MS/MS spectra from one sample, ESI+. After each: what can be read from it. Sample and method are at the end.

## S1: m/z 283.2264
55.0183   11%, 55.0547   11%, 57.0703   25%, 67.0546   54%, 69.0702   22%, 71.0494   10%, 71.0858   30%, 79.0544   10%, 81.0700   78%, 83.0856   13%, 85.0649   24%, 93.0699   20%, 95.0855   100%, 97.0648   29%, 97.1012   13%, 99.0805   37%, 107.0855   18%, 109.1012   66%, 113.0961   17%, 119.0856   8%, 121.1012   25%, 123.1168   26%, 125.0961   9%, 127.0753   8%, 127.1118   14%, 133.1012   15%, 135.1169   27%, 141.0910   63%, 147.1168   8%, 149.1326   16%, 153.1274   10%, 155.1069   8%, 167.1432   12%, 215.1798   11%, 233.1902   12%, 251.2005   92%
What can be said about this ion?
A weak lead: FA 16:2;O methyl ester, C17H30O3, [M+H]+. RT = 4.9 min

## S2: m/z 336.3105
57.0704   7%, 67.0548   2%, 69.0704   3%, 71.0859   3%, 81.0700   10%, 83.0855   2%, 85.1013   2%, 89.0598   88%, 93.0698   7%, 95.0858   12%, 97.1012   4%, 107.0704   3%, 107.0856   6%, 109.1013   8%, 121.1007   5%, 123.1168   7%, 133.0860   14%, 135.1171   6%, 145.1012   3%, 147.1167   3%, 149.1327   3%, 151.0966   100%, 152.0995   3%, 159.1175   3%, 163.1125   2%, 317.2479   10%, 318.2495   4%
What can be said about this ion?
Likely Triethylene Glycol Monododecyl Ether, CCCCCCCCCCCCOCCOCCOCCO or a close isomer (C18H38O4, [M+NH4]+). Likely class: Organooxygen compounds. RT = 4.9 min.
Ranked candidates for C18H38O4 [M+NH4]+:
Triethylene Glycol Monododecyl Ether, CCCCCCCCCCCCOCCOCCOCCO 0.50
something else 0.50

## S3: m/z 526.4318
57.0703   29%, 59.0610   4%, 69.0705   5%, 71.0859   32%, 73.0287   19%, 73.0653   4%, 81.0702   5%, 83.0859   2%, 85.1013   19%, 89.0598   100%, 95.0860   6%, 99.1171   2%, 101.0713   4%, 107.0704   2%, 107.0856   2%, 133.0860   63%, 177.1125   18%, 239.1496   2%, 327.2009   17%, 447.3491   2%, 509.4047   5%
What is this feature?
Tentatively CCCCCCCCCCCCCOCCOCCOCCOCCOCCOCCOCCO or a related isomer (C27H56O8, [M+NH4]+). Likely class: Organooxygen compounds. RT = 5.0 min.
Ranked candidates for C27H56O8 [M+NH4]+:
CCCCCCCCCCCCCOCCOCCOCCOCCOCCOCCOCCO 0.69
CC(C)CCCCCCCCCCOCCOCCOCCOCCOCCOCCOCCO 0.04
something else 0.27

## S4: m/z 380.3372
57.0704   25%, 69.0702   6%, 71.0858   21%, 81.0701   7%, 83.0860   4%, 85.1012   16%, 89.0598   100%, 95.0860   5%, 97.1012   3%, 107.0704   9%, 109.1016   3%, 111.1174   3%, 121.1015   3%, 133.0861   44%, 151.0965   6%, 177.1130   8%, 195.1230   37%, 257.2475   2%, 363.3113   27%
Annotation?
Likely 3,6,9,12-Tetraoxatetracosan-1-ol, CCCCCCCCCCCCOCCOCCOCCOCCO or a close isomer (C20H42O5, [M+NH4]+). Likely class: Organooxygen compounds. RT = 5.0 min.
Ranked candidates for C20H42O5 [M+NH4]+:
3,6,9,12-Tetraoxatetracosan-1-ol, CCCCCCCCCCCCOCCOCCOCCOCCO 0.80
2-[2-[2-[2-(3-methylundecoxy)ethoxy]ethoxy]ethoxy]ethanol, CCCCCCCCC(C)CCOCCOCCOCCOCCO 0.06
something else 0.14

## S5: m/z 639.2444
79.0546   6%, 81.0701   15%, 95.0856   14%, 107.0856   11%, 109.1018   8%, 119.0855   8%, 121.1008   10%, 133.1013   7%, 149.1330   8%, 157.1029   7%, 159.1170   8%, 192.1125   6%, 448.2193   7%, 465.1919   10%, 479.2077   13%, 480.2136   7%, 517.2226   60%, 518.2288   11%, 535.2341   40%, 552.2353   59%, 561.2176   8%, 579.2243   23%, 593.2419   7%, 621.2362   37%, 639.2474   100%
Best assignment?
Tentative composition C35H35N4O8+. RT = 4.9 min

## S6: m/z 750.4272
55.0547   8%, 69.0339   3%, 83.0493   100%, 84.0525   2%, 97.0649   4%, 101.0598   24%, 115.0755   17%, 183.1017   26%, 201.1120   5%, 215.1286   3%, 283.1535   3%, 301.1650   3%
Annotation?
Ion C36H64NO15+, likely [M+NH4]+ of C36H60O15; structure open. Likely class: Carboxylic acids and derivatives. This ion alone may not settle the call. RT = 5.0 min

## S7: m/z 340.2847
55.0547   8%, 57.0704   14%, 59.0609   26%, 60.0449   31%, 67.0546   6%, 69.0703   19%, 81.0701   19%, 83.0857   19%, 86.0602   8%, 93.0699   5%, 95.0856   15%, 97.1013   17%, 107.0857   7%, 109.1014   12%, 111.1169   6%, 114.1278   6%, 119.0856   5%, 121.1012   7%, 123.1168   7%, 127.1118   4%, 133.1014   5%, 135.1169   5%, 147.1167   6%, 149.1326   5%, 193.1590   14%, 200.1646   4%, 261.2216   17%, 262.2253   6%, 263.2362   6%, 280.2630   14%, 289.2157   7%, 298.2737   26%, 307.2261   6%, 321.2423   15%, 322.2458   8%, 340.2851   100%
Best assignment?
The ion is C20H38NO3+. This scan alone may not settle the call. RT = 4.9 min

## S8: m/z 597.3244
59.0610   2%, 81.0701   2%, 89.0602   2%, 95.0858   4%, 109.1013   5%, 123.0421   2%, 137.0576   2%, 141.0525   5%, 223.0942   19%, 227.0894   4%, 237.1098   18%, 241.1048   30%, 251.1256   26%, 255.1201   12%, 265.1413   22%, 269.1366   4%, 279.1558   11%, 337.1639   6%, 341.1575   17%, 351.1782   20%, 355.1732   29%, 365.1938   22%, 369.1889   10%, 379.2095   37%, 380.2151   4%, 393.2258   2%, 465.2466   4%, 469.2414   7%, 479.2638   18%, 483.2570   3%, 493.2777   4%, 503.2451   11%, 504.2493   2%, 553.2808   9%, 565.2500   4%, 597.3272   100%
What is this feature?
Ion C29H50NaO11+, likely [M+Na]+ of C29H50O11; structure open. Likely class: Carboxylic acids and derivatives. This ion alone may not settle the call. RT = 4.9 min

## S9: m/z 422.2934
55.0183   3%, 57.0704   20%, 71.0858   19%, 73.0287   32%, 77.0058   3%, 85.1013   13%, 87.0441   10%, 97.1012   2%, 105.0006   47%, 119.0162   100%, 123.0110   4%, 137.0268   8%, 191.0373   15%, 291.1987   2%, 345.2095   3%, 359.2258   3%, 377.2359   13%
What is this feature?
Ion C21H44NO5S+, likely [M+NH4]+ of C21H40O5S; structure open. Likely class: Carboxylic acids and derivatives. RT = 4.9 min

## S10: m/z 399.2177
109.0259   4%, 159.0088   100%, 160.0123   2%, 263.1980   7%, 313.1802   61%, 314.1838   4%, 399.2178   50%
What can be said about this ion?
Tentative composition C19H36NaO5S+. RT = 4.9 min

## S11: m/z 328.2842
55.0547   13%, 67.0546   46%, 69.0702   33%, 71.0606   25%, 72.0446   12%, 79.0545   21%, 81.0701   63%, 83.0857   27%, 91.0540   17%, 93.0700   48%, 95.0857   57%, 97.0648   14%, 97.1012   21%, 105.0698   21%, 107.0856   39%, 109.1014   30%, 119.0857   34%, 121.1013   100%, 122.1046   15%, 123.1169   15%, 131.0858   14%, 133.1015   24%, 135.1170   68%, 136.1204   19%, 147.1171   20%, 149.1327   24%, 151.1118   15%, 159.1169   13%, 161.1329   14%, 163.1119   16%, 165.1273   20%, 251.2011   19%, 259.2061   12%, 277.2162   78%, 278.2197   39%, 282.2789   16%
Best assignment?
Ion C19H38NO3+, likely [M+NH4]+ of C19H34O3; structure open. RT = 4.9 min

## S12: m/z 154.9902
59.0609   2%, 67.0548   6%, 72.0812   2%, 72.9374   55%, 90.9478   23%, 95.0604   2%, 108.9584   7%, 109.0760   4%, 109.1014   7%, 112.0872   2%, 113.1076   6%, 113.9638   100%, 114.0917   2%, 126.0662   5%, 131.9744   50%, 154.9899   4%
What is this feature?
Reads as inorganic or metal-containing ion. RT = 4.9 min

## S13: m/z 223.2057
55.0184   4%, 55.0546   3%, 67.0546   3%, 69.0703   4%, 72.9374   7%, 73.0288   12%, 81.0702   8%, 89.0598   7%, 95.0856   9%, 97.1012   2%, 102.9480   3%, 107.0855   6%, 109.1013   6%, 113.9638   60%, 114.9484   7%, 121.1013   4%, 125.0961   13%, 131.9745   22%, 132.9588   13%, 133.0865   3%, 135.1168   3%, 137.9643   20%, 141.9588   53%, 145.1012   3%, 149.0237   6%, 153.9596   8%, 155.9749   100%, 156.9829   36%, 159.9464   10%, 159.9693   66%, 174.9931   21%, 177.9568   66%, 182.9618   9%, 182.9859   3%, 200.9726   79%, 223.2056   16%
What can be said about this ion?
Ion C15H27O+, likely [M+H]+ of C15H26O; structure open. Some main peaks are unassigned, so the spectrum may be mixed. RT = 4.9 min

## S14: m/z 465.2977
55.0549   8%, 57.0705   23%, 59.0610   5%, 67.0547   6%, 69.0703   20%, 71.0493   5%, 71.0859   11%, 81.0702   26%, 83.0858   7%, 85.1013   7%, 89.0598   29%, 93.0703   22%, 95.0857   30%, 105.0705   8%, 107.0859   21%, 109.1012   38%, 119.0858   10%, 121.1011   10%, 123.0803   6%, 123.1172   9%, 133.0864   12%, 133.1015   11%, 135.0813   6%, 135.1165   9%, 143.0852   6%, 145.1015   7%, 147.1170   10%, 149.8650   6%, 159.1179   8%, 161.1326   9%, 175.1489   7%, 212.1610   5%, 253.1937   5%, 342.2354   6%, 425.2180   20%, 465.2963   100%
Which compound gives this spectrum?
Tentative composition C28H42NaO4+. This ion alone may not settle the call. RT = 5.0 min

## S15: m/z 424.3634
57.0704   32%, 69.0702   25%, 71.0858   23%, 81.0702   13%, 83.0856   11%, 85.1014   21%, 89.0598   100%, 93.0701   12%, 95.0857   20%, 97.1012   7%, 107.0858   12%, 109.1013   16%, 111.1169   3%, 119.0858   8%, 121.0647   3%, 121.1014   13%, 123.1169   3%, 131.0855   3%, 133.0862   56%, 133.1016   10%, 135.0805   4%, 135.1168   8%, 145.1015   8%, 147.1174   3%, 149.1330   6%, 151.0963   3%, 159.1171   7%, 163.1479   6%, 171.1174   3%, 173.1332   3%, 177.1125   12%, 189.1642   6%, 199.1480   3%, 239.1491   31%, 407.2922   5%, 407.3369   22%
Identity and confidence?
Tentatively Laureth-5, CCCCCCCCCCCCOCCOCCOCCOCCOCCO or a related isomer (C22H46O6, [M+NH4]+). Likely class: Organooxygen compounds. RT = 4.9 min.
Ranked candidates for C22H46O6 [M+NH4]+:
Laureth-5, CCCCCCCCCCCCOCCOCCOCCOCCOCCO 0.59
something else 0.41

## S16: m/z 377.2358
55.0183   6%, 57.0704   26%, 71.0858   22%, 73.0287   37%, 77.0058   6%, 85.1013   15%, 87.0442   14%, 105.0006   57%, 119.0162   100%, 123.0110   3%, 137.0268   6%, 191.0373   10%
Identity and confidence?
Ion C19H37O5S+, likely [M+H]+ of C19H36O5S; structure open. Likely class: Carboxylic acids and derivatives. RT = 4.9 min

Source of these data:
Source given for the study: environmental samples
Acquired on: Q Exactive
Preparation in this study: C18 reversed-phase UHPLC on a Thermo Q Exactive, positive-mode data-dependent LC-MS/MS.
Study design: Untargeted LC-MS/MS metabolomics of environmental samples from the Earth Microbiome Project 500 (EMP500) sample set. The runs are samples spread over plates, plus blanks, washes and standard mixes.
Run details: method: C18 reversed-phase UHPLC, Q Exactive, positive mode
Data set: EMP 500 Metabolomics
